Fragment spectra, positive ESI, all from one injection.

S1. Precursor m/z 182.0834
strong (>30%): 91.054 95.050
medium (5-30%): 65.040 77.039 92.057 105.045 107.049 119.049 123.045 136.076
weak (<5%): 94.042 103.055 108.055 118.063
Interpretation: Tentatively Tyrosine, NC(Cc1ccc(O)cc1)C(=O)O (C9H11NO3, [M+H]+). RT = 0.5 min.
Peak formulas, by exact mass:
- m/z 136.076 C8H10NO+ (loss of CH2O2)
- m/z 123.045 C7H7O2+ (loss of C2H5NO)
- m/z 119.049 C8H7O+ (loss of CH5NO2)
- m/z 118.063 C8H8N+ (loss of CH2O2 + H2O)
- m/z 107.049 C7H7O+ (loss of C2H5NO2)
- m/z 95.050 C6H7O+ (loss of C3H5NO2)
- m/z 91.054 C7H7+ (loss of C2H5NO3)
- m/z 77.039 C6H5+ (loss of C3H7NO3)
- m/z 65.040 C5H5+ (loss of C4H7NO3)
Structure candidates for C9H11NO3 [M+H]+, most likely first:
- Tyrosine, NC(Cc1ccc(O)cc1)C(=O)O (63%)
- not listed (37%)

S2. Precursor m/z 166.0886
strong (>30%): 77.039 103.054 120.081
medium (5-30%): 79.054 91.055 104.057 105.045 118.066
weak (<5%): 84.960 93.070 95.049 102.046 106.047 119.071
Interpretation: Tentatively Phenylalanine, NC(Cc1ccccc1)C(=O)O (C9H11NO2, [M+H]+). RT = 0.9 min.
Peak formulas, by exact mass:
- m/z 120.081 C8H10N+ (loss of CH2O2)
- m/z 118.066 C8H8N+ (loss of CH4O2)
- m/z 103.054 C8H7+ (loss of CH5NO2)
- m/z 93.070 C7H9+ (loss of C2H3NO2)
- m/z 91.055 C7H7+ (loss of C2H5NO2)
- m/z 79.054 C6H7+ (loss of C3H5NO2)
- m/z 77.039 C6H5+ (loss of C3H7NO2)
Structure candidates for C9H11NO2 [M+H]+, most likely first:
- Phenylalanine, NC(Cc1ccccc1)C(=O)O (67%)
- not listed (33%)

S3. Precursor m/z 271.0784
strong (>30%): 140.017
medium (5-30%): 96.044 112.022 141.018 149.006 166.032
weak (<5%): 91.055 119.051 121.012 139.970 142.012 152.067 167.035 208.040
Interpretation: [M+H]+ of C11H14N2O4S, probably 3-(Cystein-S-yl)paracetamol, CC(=O)Nc1ccc(O)c(SCC(N)C(=O)O)c1. Likely class: Carboxylic acids and derivatives. RT = 1.6 min.
Peak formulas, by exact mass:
- m/z 166.032 C8H8NOS+ (loss of C3H7NO3)
- m/z 149.006 C8H5OS+ (loss of C3H10N2O3)
- m/z 140.017 C6H6NOS+ (loss of C5H9NO3)
- m/z 112.022 C5H6NS+ (loss of C6H9NO4)
- m/z 96.044 C5H6NO+ (loss of C6H9NO3S)
Structure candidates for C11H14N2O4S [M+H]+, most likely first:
- 3-(Cystein-S-yl)paracetamol, CC(=O)Nc1ccc(O)c(SCC(N)C(=O)O)c1 (74%)
- not listed (26%)

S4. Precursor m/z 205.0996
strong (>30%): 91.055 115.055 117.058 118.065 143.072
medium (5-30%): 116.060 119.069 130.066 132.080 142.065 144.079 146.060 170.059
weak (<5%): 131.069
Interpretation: Tentatively Tryptophan, NC(Cc1c[nH]c2ccccc12)C(=O)O (C11H12N2O2, [M+H]+). RT = 2.4 min.
Peak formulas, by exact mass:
- m/z 170.059 C11H8NO+ (loss of H2O + NH3)
- m/z 146.060 C9H8NO+ (loss of C2H5NO)
- m/z 144.079 C10H10N+ (loss of CH3NO2)
- m/z 142.065 C10H8N+ (loss of CH5NO2)
- m/z 132.080 C9H10N+ (loss of C2H3NO2)
- m/z 130.066 C9H8N+ (loss of C2H5NO2)
- m/z 118.065 C8H8N+ (loss of C3H5NO2)
- m/z 115.055 C9H7+ (loss of C2H6N2O2)
- m/z 91.055 C7H7+ (loss of C4H6N2O2)
Structure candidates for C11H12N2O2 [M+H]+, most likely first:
- Tryptophan, NC(Cc1c[nH]c2ccccc12)C(=O)O (51%)
- not listed (49%)

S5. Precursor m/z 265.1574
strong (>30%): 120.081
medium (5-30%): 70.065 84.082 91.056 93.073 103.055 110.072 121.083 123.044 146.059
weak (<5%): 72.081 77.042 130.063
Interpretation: Tentative composition C14H21N2O3+. This scan alone may not settle the call. RT = 2.8 min.
Peak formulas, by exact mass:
- m/z 146.059 C9H8NO+ (loss of C5H13NO2)
- m/z 123.044 C7H7O2+ (loss of C7H14N2O)
- m/z 120.081 C8H10N+ (loss of C6H11NO3)
- m/z 103.055 C8H7+ (loss of C6H14N2O3)
- m/z 91.056 C7H7+ (loss of C7H14N2O3)
- m/z 84.082 C5H10N+ (loss of C9H11NO3)
- m/z 70.065 C4H8N+ (loss of C10H13NO3)
Structure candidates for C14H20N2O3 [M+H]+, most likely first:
- Phenylalanylvaline, CC(C)C(NC(=O)C(N)Cc1ccccc1)C(=O)O (30%)
- not listed (70%)

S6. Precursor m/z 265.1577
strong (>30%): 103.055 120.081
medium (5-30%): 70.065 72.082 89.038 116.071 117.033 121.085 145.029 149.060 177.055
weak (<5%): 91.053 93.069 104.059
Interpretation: Tentative composition C14H21N2O3+. This scan alone may not settle the call. RT = 3.0 min.
Peak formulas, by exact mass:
- m/z 177.055 C10H9O3+ (loss of C4H12N2)
- m/z 149.060 C9H9O2+ (loss of C5H12N2O)
- m/z 145.029 C9H5O2+ (loss of C5H16N2O)
- m/z 120.081 C8H10N+ (loss of C6H11NO3)
- m/z 117.033 C8H5O+ (loss of C6H16N2O2)
- m/z 116.071 C5H10NO2+ (loss of C9H11NO)
- m/z 103.055 C8H7+ (loss of C6H14N2O3)
- m/z 93.069 C7H9+ (loss of C7H12N2O3)
- m/z 89.038 C7H5+ (loss of C7H16N2O3)
- m/z 72.082 C4H10N+ (loss of C10H11NO3)
- m/z 70.065 C4H8N+ (loss of C10H13NO3)

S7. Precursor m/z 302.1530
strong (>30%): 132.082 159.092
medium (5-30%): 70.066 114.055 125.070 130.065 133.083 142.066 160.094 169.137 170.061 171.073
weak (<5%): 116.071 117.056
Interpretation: [M+H]+ of C16H19N3O3; probably trp-pro, NC(Cc1c[nH]c2ccccc12)C(=O)N1CCCC1C(=O)O or a near isomer. Likely class: Carboxylic acids and derivatives. RT = 3.3 min.
Peak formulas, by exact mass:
- m/z 170.061 C11H8NO+ (loss of C5H12N2O2)
- m/z 159.092 C10H11N2+ (loss of C6H9NO3)
- m/z 142.066 C10H8N+ (loss of C6H12N2O3)
- m/z 132.082 C9H10N+ (loss of C7H10N2O3)
- m/z 130.065 C9H8N+ (loss of C7H12N2O3)
- m/z 125.070 C6H9N2O+ (loss of C10H11NO2)
- m/z 114.055 C5H8NO2+ (loss of C11H12N2O)
- m/z 70.066 C4H8N+
Structure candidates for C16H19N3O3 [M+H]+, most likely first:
- trp-pro, NC(Cc1c[nH]c2ccccc12)C(=O)N1CCCC1C(=O)O (84%)
- not listed (16%)

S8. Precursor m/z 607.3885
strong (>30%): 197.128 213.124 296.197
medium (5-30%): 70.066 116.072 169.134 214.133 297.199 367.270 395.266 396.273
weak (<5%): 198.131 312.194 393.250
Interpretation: Tentatively CC(C)C(NC(=O)C1CCCN1)C(=O)NC(C(=O)NC(C(=O)N1CCCC1C(=O)N1CCCC1C(=O)O)C(C)C)C(C)C or a related isomer (C30H50N6O7, [M+H]+). RT = 3.3 min.
Peak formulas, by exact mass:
- m/z 296.197 C15H26N3O3+
- m/z 214.133 C13H16N3+
- m/z 213.124 C10H17N2O3+
- m/z 197.128 C10H17N2O2+
- m/z 169.134 C9H17N2O+
- m/z 116.072 C5H10NO2+
- m/z 70.066 C4H8N+
Structure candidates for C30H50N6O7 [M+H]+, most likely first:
- CC(C)C(NC(=O)C1CCCN1)C(=O)NC(C(=O)NC(C(=O)N1CCCC1C(=O)N1CCCC1C(=O)O)C(C)C)C(C)C (64%)
- CC(C)C(N)C(=O)N1CCCC1C(=O)NC(C(=O)NC(C(=O)N1CCCC1C(=O)N1CCCC1C(=O)O)C(C)C)C(C)C (in silico) (4%)
- not listed (32%)

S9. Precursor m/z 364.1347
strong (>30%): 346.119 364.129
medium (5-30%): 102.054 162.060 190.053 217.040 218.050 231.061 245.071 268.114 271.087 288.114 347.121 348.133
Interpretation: Tentative composition C20H18N3O4+. RT = 3.3 min.
Peak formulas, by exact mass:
- m/z 364.129 C20H18N3O4+ (precursor)
- m/z 346.119 C20H16N3O3+ (loss of H2O)
- m/z 288.114 C18H14N3O+ (loss of C2H4O3)
- m/z 271.087 C18H11N2O+ (loss of C2H7NO3)
- m/z 245.071 C16H9N2O+ (loss of C4H9NO3)
- m/z 102.054 C4H8NO2+

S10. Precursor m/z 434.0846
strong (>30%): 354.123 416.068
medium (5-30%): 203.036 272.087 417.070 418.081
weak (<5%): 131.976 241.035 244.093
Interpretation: Tentative composition C17H18FN3NaO6S+. This ion alone may not settle the call. RT = 3.8 min.
Peak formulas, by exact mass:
- m/z 416.068 C17H16FN3NaO5S+ (loss of H2O)
- m/z 354.123 C17H18FN3NaO3+ (loss of SO3)
- m/z 131.976 C3H2NO3S+

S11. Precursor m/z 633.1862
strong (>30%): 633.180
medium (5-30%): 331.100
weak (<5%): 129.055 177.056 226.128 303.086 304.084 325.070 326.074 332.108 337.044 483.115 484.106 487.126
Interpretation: [M+Na]+ of C28H34O15; probably Neohesperidin, COc1ccc(C2CC(=O)c3c(O)cc(OC4OC(CO)C(O)C(O)C4OC4OC(C)C(O)C(O)C4O)cc3O2)cc1O or a near isomer. This scan alone may not settle the call. RT = 3.9 min.
Peak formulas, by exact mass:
- m/z 633.180 C28H34NaO15+ (precursor)
- m/z 177.056 C10H9O3+
- m/z 129.055 C6H9O3+
Structure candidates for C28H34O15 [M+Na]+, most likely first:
- Neohesperidin, COc1ccc(C2CC(=O)c3c(O)cc(OC4OC(CO)C(O)C(O)C4OC4OC(C)C(O)C(O)C4O)cc3O2)cc1O (9%)
- Hesperidin, COc1ccc(C2CC(=O)c3c(O)cc(OC4OC(COC5OC(C)C(O)C(O)C5O)C(O)C(O)C4O)cc3O2)cc1O (6%)
- COc1cc(C2CC(=O)c3c(O)cc(OC4OC(CO)C(O)C(O)C4OC4OC(C)C(O)C(O)C4O)cc3O2)ccc1O (5%)
- COc1ccc(C=CC(=O)c2c(O)cc(OC3OC(CO)C(O)C(O)C3OC3OC(C)C(O)C(O)C3O)cc2O)cc1O (5%)
- Clematin, COc1cc(C2CC(=O)c3c(O)cc(OC4OC(COC5OC(C)C(O)C(O)C5O)C(O)C(O)C4O)cc3O2)ccc1O (3%)
- not listed (72%)

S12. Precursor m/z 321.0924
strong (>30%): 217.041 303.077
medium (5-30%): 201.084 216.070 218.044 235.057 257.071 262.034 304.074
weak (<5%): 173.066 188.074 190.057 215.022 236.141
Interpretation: Likely metal adduct ion. RT = 4.0 min

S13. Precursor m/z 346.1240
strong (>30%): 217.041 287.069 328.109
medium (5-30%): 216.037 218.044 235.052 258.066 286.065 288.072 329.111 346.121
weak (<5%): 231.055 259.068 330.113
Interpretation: [M+H]+ of C17H16FN3O4, probably 3-oxociprofloxacin, O=C1CN(c2cc3c(cc2F)c(=O)c(C(=O)O)cn3C2CC2)CCN1. RT = 4.1 min.
Peak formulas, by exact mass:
- m/z 346.121 C17H17FN3O4+ (precursor)
- m/z 328.109 C17H15FN3O3+ (loss of H2O)
- m/z 287.069 C16H12FO4+ (loss of CH5N3)
- m/z 286.065 C14H9FN3O3+ (loss of C3H8O)
Structure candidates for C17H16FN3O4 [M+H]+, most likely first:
- 3-oxociprofloxacin, O=C1CN(c2cc3c(cc2F)c(=O)c(C(=O)O)cn3C2CC2)CCN1 (72%)
- not listed (28%)

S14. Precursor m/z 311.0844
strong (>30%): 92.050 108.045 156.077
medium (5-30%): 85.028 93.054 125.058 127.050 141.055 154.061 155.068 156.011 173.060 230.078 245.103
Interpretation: Tentatively Sulfadimethoxine, COc1cc(NS(=O)(=O)c2ccc(N)cc2)nc(OC)n1 (C12H14N4O4S, [M+H]+). This scan alone may not settle the call. RT = 4.4 min.
Peak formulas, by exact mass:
- m/z 245.103 C12H13N4O2+ (loss of H2O2S)
- m/z 156.077 C6H10N3O2+ (loss of C6H5NO2S)
- m/z 156.011 C6H6NO2S+ (loss of C6H9N3O2)
- m/z 154.061 C6H8N3O2+ (loss of C6H7NO2S)
- m/z 141.055 C7H9O3+ (loss of C5H6N4OS)
- m/z 127.050 C5H7N2O2+ (loss of C7H8N2O2S)
- m/z 108.045 C6H6NO+
- m/z 92.050 C6H6N+
- m/z 85.028 C4H5O2+
Structure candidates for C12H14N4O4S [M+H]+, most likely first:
- Sulfadimethoxine, COc1cc(NS(=O)(=O)c2ccc(N)cc2)nc(OC)n1 (64%)
- Sulfadoxine, COc1ncnc(NS(=O)(=O)c2ccc(N)cc2)c1OC (6%)
- sulphamoprine, COc1cc(OC)nc(NS(=O)(=O)c2ccc(N)cc2)n1 (5%)
- not listed (25%)

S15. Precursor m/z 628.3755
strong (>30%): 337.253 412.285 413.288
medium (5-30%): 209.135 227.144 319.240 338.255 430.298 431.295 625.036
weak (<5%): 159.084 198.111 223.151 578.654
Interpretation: Likely formula C32H53NO11 ([M+H]+, ion C32H54NO11+). This scan alone may not settle the call. RT = 4.7 min.
Peak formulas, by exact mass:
- m/z 430.298 C26H40NO4+ (loss of C6H14O7)
- m/z 337.253 C24H33O+
- m/z 319.240 C24H31+
- m/z 227.144 C16H19O+
- m/z 209.135 C16H17+
Structure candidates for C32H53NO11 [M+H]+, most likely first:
- CC(CCC(=O)NCC(=O)O)C1CCC2C3C(O)CC4CC(OC5OC(CO)C(O)C(O)C5O)CCC4(C)C3CC(O)C12C (in silico) (13%)
- not listed (87%)

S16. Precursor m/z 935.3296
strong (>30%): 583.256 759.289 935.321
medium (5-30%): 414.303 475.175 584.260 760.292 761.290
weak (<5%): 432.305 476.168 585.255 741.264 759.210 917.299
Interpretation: Tentative composition C45H51N4O18+. This ion alone may not settle the call. RT = 4.7 min

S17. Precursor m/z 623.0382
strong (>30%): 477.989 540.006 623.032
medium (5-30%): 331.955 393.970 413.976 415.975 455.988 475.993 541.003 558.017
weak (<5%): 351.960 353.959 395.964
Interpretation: Likely inorganic or metal-containing ion. This scan alone may not settle the call. RT = 4.8 min

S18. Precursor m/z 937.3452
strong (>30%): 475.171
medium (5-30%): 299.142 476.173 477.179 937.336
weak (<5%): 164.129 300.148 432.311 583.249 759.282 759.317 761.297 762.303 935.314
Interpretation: Tentatively Bilirubin diglucuronide, C=CC1=C(C)C(=Cc2[nH]c(Cc3[nH]c(C=C4NC(=O)C(C)=C4C=C)c(C)c3CCC(=O)OC3OC(C(=O)O)C(O)C(O)C3O)c(CCC(=O)OC3OC(C(=O)O)C(O)C(O)C3O)c2C)NC1=O or a related isomer (C45H52N4O18, [M+H]+). RT = 4.9 min.
Peak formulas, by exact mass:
- m/z 937.336 C45H53N4O18+ (precursor)
- m/z 164.129 C7H18NO3+
Structure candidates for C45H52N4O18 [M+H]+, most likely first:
- Bilirubin diglucuronide, C=CC1=C(C)C(=Cc2[nH]c(Cc3[nH]c(C=C4NC(=O)C(C)=C4C=C)c(C)c3CCC(=O)OC3OC(C(=O)O)C(O)C(O)C3O)c(CCC(=O)OC3OC(C(=O)O)C(O)C(O)C3O)c2C)NC1=O (32%)
- not listed (68%)

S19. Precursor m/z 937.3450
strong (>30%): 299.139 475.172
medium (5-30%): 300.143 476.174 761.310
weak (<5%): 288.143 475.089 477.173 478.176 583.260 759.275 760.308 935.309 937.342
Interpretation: Tentatively Bilirubin diglucuronide, C=CC1=C(C)C(=Cc2[nH]c(Cc3[nH]c(C=C4NC(=O)C(C)=C4C=C)c(C)c3CCC(=O)OC3OC(C(=O)O)C(O)C(O)C3O)c(CCC(=O)OC3OC(C(=O)O)C(O)C(O)C3O)c2C)NC1=O or a related isomer (C45H52N4O18, [M+H]+). Likely class: Tetrapyrroles and derivatives. RT = 5.0 min.
Peak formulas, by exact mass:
- m/z 937.342 C45H53N4O18+ (precursor)
- m/z 299.139 C17H19N2O3+
Structure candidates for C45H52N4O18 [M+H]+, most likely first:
- Bilirubin diglucuronide, C=CC1=C(C)C(=Cc2[nH]c(Cc3[nH]c(C=C4NC(=O)C(C)=C4C=C)c(C)c3CCC(=O)OC3OC(C(=O)O)C(O)C(O)C3O)c(CCC(=O)OC3OC(C(=O)O)C(O)C(O)C3O)c2C)NC1=O (30%)
- C=CC1=C(C)C(OC(=O)C2OC(O)C(O)C(O)C2O)=NC1=Cc1[nH]c(Cc2[nH]c(C=C3N=C(OC(=O)C4OC(O)C(O)C(O)C4O)C(C=C)=C3C)c(C)c2CCC(=O)O)c(CCC(=O)O)c1C (4%)
- not listed (66%)

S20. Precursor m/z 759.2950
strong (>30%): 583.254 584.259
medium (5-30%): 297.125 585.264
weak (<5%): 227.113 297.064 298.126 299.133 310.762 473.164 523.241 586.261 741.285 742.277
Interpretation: Tentative composition C39H43N4O12+. This scan alone may not settle the call. RT = 5.0 min.
Peak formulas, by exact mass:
- m/z 583.254 C33H35N4O6+ (loss of C6H8O6)

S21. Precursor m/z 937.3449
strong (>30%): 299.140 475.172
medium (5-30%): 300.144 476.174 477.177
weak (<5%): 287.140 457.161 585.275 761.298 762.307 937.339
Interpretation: Tentatively Bilirubin diglucuronide, C=CC1=C(C)C(=Cc2[nH]c(Cc3[nH]c(C=C4NC(=O)C(C)=C4C=C)c(C)c3CCC(=O)OC3OC(C(=O)O)C(O)C(O)C3O)c(CCC(=O)OC3OC(C(=O)O)C(O)C(O)C3O)c2C)NC1=O or a related isomer (C45H52N4O18, [M+H]+). RT = 5.0 min.
Structure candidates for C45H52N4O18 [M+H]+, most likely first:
- Bilirubin diglucuronide, C=CC1=C(C)C(=Cc2[nH]c(Cc3[nH]c(C=C4NC(=O)C(C)=C4C=C)c(C)c3CCC(=O)OC3OC(C(=O)O)C(O)C(O)C3O)c(CCC(=O)OC3OC(C(=O)O)C(O)C(O)C3O)c2C)NC1=O (30%)
- C=CC1=C(C)C(OC(=O)C2OC(O)C(O)C(O)C2O)=NC1=Cc1[nH]c(Cc2[nH]c(C=C3N=C(OC(=O)C4OC(O)C(O)C(O)C4O)C(C=C)=C3C)c(C)c2CCC(=O)O)c(CCC(=O)O)c1C (4%)
- not listed (66%)

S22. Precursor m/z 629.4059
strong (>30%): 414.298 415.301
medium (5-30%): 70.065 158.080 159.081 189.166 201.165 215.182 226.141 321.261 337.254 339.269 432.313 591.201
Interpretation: Likely formula C32H53NO10 ([M+NH4]+, ion C32H57N2O10+). RT = 5.0 min.
Peak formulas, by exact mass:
- m/z 432.313 C26H42NO4+ (loss of C6H15NO6)
- m/z 339.269 C24H35O+
- m/z 226.141 C12H20NO3+
- m/z 201.165 C15H21+
- m/z 189.166 C14H21+
- m/z 159.081 C11H11O+
- m/z 158.080 C7H12NO3+
- m/z 70.065 C4H8N+
Structure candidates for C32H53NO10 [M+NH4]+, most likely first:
- CC(CCC(=O)NCC(=O)O)C1CCC2C3C(O)CC4CC(OC5OC(CO)C(O)C(O)C5O)CCC4(C)C3CCC12C (in silico) (8%)
- CC(CCC(=O)NCC(=O)O)C1CCC2C3CCC4CC(OC5OC(CO)C(O)C(O)C5O)CCC4(C)C3CC(O)C12C (3%)
- CC(CCC(=O)NCC(=O)O)C1CCC2C3C(OC4OC(CO)C(O)C(O)C4O)CC4CC(O)CCC4(C)C3CCC12C (in silico) (3%)
- not listed (86%)

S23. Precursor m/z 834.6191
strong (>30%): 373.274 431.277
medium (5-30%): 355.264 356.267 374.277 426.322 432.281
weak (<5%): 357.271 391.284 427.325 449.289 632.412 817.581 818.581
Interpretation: Tentative composition C48H84NO10+. This ion alone may not settle the call. RT = 5.4 min.
Peak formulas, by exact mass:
- m/z 426.322 C24H44NO5+
- m/z 391.284 C24H39O4+
- m/z 373.274 C24H37O3+
- m/z 355.264 C24H35O2+

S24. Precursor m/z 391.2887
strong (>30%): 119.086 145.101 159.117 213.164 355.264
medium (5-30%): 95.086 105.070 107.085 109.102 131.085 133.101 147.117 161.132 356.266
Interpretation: Tentative composition C24H39O4+. This scan alone may not settle the call. RT = 5.5 min.
Peak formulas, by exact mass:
- m/z 355.264 C24H35O2+ (loss of 2 H2O)
- m/z 213.164 C16H21+ (loss of C8H18O4)
- m/z 161.132 C12H17+
- m/z 159.117 C12H15+
- m/z 147.117 C11H15+
- m/z 145.101 C11H13+
- m/z 133.101 C10H13+
- m/z 131.085 C10H11+
- m/z 119.086 C9H11+
- m/z 109.102 C8H13+
- m/z 107.085 C8H11+
- m/z 105.070 C8H9+
- m/z 95.086 C7H11+
Structure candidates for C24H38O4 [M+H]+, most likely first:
- CC(CCC(=O)O)C1CCC2C3CC(=O)C4CC(O)CCC4(C)C3CCC12C (10%)
- 3beta,7beta-Dihydroxychol-5-en-24-oic Acid, CC(CCC(=O)O)C1CCC2C3C(O)C=C4CC(O)CCC4(C)C3CCC12C (4%)
- not listed (86%)

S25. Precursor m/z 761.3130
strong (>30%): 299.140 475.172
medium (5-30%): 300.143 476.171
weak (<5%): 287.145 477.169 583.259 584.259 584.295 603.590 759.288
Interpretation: Tentatively Bilirubin glucuronide, C=CC1=C(C)C(=Cc2[nH]c(Cc3[nH]c(C=C4NC(=O)C(C)=C4C=C)c(C)c3CCC(=O)O)c(CCC(=O)OC3OC(C(=O)O)C(O)C(O)C3O)c2C)NC1=O or a related isomer (C39H44N4O12, [M+H]+). RT = 5.6 min.
Structure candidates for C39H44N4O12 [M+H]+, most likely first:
- Bilirubin glucuronide, C=CC1=C(C)C(=Cc2[nH]c(Cc3[nH]c(C=C4NC(=O)C(C)=C4C=C)c(C)c3CCC(=O)O)c(CCC(=O)OC3OC(C(=O)O)C(O)C(O)C3O)c2C)NC1=O (23%)
- mono(glucosyluronic acid)bilirubin, C=CC1=C(C)C(=Cc2[nH]c(Cc3[nH]c(C=C4NC(=O)C(C)=C4C=C)c(C)c3CCC(=O)OC3OC(C(=O)O)C(O)C(O)C3O)c(CCC(=O)O)c2C)NC1=O (21%)
- C=CC1=C(C)C(=Cc2[nH]c(Cc3[nH]c(C=C4NC(=O)C(C)=C4C=C)c(C)c3CCC(=O)O)c(CCC(=O)OC3C(O)C(O)OC(C(=O)O)C3O)c2C)NC1=O (3%)
- C=CC1=C(C)C(=Cc2[nH]c(Cc3[nH]c(C=C4NC(=O)C(C)=C4C=C)c(C)c3CCC(=O)O)c(CCC(=O)OC3C(O)OC(C(=O)O)C(O)C3O)c2C)NC1=O (3%)
- not listed (50%)

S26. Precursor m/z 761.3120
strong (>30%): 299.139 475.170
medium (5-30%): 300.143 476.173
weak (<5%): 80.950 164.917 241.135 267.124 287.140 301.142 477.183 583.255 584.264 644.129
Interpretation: Tentatively Bilirubin glucuronide, C=CC1=C(C)C(=Cc2[nH]c(Cc3[nH]c(C=C4NC(=O)C(C)=C4C=C)c(C)c3CCC(=O)O)c(CCC(=O)OC3OC(C(=O)O)C(O)C(O)C3O)c2C)NC1=O or a related isomer (C39H44N4O12, [M+H]+). RT = 5.7 min.
Peak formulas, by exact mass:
- m/z 299.139 C17H19N2O3+
Structure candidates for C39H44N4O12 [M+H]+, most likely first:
- Bilirubin glucuronide, C=CC1=C(C)C(=Cc2[nH]c(Cc3[nH]c(C=C4NC(=O)C(C)=C4C=C)c(C)c3CCC(=O)O)c(CCC(=O)OC3OC(C(=O)O)C(O)C(O)C3O)c2C)NC1=O (23%)
- mono(glucosyluronic acid)bilirubin, C=CC1=C(C)C(=Cc2[nH]c(Cc3[nH]c(C=C4NC(=O)C(C)=C4C=C)c(C)c3CCC(=O)OC3OC(C(=O)O)C(O)C(O)C3O)c(CCC(=O)O)c2C)NC1=O (21%)
- C=CC1=C(C)C(=Cc2[nH]c(Cc3[nH]c(C=C4NC(=O)C(C)=C4C=C)c(C)c3CCC(=O)O)c(CCC(=O)OC3C(O)C(O)OC(C(=O)O)C3O)c2C)NC1=O (3%)
- C=CC1=C(C)C(=Cc2[nH]c(Cc3[nH]c(C=C4NC(=O)C(C)=C4C=C)c(C)c3CCC(=O)O)c(CCC(=O)OC3C(O)OC(C(=O)O)C(O)C3O)c2C)NC1=O (3%)
- not listed (50%)

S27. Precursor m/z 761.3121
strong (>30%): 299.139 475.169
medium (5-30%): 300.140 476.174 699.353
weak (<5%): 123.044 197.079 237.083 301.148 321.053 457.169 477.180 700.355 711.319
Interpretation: Tentative composition C39H45N4O12+. RT = 6.0 min.
Peak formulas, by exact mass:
- m/z 299.139 C17H19N2O3+
Structure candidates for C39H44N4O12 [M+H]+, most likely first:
- Bilirubin glucuronide, C=CC1=C(C)C(=Cc2[nH]c(Cc3[nH]c(C=C4NC(=O)C(C)=C4C=C)c(C)c3CCC(=O)O)c(CCC(=O)OC3OC(C(=O)O)C(O)C(O)C3O)c2C)NC1=O (30%)
- mono(glucosyluronic acid)bilirubin, C=CC1=C(C)C(=Cc2[nH]c(Cc3[nH]c(C=C4NC(=O)C(C)=C4C=C)c(C)c3CCC(=O)OC3OC(C(=O)O)C(O)C(O)C3O)c(CCC(=O)O)c2C)NC1=O (12%)
- C=CC1=C(C)C(=Cc2[nH]c(Cc3[nH]c(C=C4NC(=O)C(C)=C4C=C)c(C)c3CCC(=O)O)c(CCC(=O)OC3C(O)OC(C(=O)O)C(O)C3O)c2C)NC1=O (8%)
- not listed (50%)

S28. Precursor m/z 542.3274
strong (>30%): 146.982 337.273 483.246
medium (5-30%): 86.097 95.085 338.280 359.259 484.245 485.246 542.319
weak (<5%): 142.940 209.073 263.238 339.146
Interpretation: Likely formula C26H50NO7P ([M+Na]+, ion C26H50NNaO7P+). RT = 6.4 min.
Peak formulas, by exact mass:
- m/z 542.319 C26H50NNaO7P+ (precursor)
- m/z 484.245 C22H40NNaO7P+ (loss of C4H10)
- m/z 483.246 C23H41NaO7P+ (loss of C3H9N)
- m/z 263.238 C18H31O+
- m/z 95.085 C7H11+
- m/z 86.097 C5H12N+

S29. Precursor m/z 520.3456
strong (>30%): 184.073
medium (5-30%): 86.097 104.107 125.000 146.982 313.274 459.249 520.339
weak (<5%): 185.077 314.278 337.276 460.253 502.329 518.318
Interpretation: A weak lead: LPC 18:2, C26H50NO7P, [M+H]+. RT = 6.6 min.
Peak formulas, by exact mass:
- m/z 520.339 C26H51NO7P+ (precursor)
- m/z 502.329 C26H49NO6P+ (loss of H2O)
- m/z 313.274 C19H37O3+
- m/z 146.982 C4H4O4P+
- m/z 125.000 C2H6O4P+
- m/z 104.107 C5H14NO+
- m/z 86.097 C5H12N+

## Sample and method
Source: Homo sapiens
Mass spectrometer: maXis
Preparation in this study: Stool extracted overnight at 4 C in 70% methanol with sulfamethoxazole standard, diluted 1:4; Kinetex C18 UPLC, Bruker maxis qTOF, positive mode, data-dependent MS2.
Material: feces
Clinical group: Crohn's disease
Title: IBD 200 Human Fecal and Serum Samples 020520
